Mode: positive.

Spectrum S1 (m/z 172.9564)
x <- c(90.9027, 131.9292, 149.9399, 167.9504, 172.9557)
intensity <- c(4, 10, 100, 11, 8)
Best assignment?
Likely inorganic or metal-containing ion. It comes off at 6.9 min.

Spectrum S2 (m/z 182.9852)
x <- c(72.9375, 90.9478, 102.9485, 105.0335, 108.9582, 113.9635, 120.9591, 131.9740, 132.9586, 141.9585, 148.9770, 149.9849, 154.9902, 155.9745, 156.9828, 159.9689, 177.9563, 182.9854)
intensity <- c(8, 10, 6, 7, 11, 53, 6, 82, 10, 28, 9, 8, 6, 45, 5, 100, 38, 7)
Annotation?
Likely inorganic or metal-containing ion. It comes off at 6.8 min.

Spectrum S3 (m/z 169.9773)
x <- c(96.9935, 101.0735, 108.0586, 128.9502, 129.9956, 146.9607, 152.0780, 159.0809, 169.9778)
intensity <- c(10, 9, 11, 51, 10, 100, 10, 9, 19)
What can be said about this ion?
Likely inorganic or metal-containing ion. This scan alone may not settle the call. It comes off at 7.0 min.

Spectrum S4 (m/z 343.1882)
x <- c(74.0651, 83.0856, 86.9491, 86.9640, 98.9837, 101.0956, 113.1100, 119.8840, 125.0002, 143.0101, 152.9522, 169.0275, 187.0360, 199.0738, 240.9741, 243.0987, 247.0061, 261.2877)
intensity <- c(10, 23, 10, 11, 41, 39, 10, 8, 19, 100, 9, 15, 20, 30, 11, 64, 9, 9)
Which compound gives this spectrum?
Tentatively bis(2-butoxyethyl) 2-hydroxyethyl phosphate, CCCCOCCOP(=O)(OCCO)OCCOCCCC (C14H31O7P, [M+H]+). Likely class: Organic phosphoric acids and derivatives. It comes off at 7.3 min.
Ranked candidates for C14H31O7P [M+H]+: bis(2-butoxyethyl) 2-hydroxyethyl phosphate, CCCCOCCOP(=O)(OCCO)OCCOCCCC (0.61); CCCCOCCOCCOP(=O)(O)OCCOCCCC (in silico) (0.05); none of these (0.34)
Peak assignments: 83.0856 = C6H11+; 98.9837 = H4O4P+; 101.0956 = C6H13O+; 125.0002 = C2H6O4P+; 143.0101 = C2H8O5P+; 187.0360 = C4H12O6P+; 199.0738 = C6H16O5P+; 243.0987 = C8H20O6P+

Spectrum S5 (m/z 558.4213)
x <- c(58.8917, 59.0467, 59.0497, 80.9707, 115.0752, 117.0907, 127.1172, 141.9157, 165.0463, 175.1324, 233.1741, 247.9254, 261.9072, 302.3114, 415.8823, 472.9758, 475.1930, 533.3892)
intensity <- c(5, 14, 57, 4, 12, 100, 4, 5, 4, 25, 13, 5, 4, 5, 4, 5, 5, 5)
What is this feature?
PPG (9), CC(O)COC(C)COC(C)COC(C)COC(C)COC(C)COC(C)COC(C)COC(C)CO; C27H56O10, [M+NH4]+. No standard was run. Likely class: Organooxygen compounds. This scan alone may not settle the call. It comes off at 7.8 min.
Ranked candidates for C27H56O10 [M+NH4]+: PPG (9), CC(O)COC(C)COC(C)COC(C)COC(C)COC(C)COC(C)COC(C)COC(C)CO (0.91); none of these (0.09)
Peak assignments: 59.0497 = C3H7O+; 115.0752 = C6H11O2+; 117.0907 = C6H13O2+; 175.1324 = C9H19O3+; 233.1741 = C12H25O4+

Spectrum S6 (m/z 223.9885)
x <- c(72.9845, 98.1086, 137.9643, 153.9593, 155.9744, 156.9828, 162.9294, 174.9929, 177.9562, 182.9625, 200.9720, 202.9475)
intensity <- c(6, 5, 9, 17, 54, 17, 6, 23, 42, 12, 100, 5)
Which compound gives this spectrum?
Likely inorganic or metal-containing ion. It comes off at 7.4 min.

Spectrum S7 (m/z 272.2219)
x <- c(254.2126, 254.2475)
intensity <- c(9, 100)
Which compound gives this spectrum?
Tentative composition C15H30NO3+. Much of the strong signal is not assigned to this ion. It comes off at 7.7 min.

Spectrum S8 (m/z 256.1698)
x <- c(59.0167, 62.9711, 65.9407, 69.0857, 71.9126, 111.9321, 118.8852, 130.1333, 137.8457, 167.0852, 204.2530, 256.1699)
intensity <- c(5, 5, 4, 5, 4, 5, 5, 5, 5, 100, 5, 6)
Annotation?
Tentative composition C17H22NO+. Likely class: Benzene and substituted derivatives. It comes off at 6.9 min.
Peak assignments: 167.0852 = C13H11+; 256.1699 = C17H22NO+ precursor

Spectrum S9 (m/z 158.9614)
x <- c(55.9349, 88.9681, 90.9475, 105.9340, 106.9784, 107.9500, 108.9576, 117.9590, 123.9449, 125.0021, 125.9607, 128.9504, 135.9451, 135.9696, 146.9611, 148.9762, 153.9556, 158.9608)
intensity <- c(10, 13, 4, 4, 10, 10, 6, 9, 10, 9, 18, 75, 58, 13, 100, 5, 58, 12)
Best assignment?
Likely inorganic or metal-containing ion. It comes off at 7.1 min.

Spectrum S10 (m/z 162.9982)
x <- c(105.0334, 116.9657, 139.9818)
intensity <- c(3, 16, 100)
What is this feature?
Likely inorganic or metal-containing ion. This scan alone may not settle the call. It comes off at 7.1 min.

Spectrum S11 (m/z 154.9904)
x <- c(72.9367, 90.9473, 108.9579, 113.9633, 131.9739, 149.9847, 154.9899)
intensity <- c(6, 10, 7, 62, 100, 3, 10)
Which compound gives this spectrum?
Likely inorganic or metal-containing ion. It comes off at 7.0 min.

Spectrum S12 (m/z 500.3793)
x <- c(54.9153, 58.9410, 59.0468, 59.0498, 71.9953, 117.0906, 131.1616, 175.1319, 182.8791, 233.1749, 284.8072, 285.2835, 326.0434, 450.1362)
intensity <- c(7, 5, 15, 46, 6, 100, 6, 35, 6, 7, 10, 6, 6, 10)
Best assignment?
Tentatively PPG (8), CC(O)COC(C)COC(C)COC(C)COC(C)COC(C)COC(C)COC(C)CO or a related isomer (C24H50O9, [M+NH4]+). Likely class: Organooxygen compounds. This scan alone may not settle the call. It comes off at 7.1 min.
Ranked candidates for C24H50O9 [M+NH4]+: PPG (8), CC(O)COC(C)COC(C)COC(C)COC(C)COC(C)COC(C)COC(C)CO (0.17); CC(O)COC(C)COC(C)COC(C)COCC(C)OCC(C)OCC(C)OCC(C)O (0.03); none of these (0.80)
Peak assignments: 59.0498 = C3H7O+; 117.0906 = C6H13O2+; 175.1319 = C9H19O3+; 233.1749 = C12H25O4+

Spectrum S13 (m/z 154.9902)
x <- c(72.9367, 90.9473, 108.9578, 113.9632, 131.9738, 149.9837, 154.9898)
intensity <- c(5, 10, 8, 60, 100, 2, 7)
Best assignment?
Likely inorganic or metal-containing ion. It comes off at 7.5 min.

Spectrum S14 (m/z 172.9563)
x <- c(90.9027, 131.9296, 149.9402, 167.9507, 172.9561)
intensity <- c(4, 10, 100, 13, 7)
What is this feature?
Likely inorganic or metal-containing ion. It comes off at 7.4 min.

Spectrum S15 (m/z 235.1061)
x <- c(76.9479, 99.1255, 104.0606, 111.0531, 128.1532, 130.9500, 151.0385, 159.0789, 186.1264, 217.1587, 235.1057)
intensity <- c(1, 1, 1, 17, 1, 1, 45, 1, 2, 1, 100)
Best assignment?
Tentative composition C12H15N2O3+. This scan alone may not settle the call. It comes off at 6.9 min.
Peak assignments: 151.0385 = C8H7O3+; 235.1057 = C12H15N2O3+ precursor

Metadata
Instrument: LTQ Orbitrap Elite
Study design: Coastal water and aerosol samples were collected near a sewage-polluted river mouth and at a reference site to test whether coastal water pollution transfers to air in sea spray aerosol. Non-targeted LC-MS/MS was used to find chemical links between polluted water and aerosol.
Sample: run type: blank
Title: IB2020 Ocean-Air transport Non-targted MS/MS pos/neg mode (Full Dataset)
